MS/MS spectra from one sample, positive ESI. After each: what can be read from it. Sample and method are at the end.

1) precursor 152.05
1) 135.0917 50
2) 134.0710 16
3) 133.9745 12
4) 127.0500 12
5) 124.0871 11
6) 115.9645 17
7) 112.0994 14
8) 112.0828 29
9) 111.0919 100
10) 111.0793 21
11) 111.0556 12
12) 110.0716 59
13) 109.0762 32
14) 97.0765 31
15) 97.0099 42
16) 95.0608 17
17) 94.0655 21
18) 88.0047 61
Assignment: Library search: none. No formula scored well. Elutes at 11.4 min.

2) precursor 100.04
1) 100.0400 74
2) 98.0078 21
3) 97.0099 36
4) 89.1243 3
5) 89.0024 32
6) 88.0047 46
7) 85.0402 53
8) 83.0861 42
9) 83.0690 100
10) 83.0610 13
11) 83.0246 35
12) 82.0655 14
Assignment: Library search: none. No formula scored well. Elutes at 11.5 min.

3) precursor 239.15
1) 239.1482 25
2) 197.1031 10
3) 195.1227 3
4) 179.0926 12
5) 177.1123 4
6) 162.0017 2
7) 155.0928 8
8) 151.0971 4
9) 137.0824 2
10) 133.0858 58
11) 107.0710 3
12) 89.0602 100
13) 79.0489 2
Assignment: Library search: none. No formula scored well. Small ions: 155.0928 C6H11N4O+, 89.0602 C4H9O2+. Elutes at 11.3 min.

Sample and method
Organism or sample type: Homo sapiens
MS platform: Q Exactive
Study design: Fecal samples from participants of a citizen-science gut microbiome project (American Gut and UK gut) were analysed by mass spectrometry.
Sample metadata: material: feces; method: Q Exactive
Title: AMG SeedGrant
MassIVE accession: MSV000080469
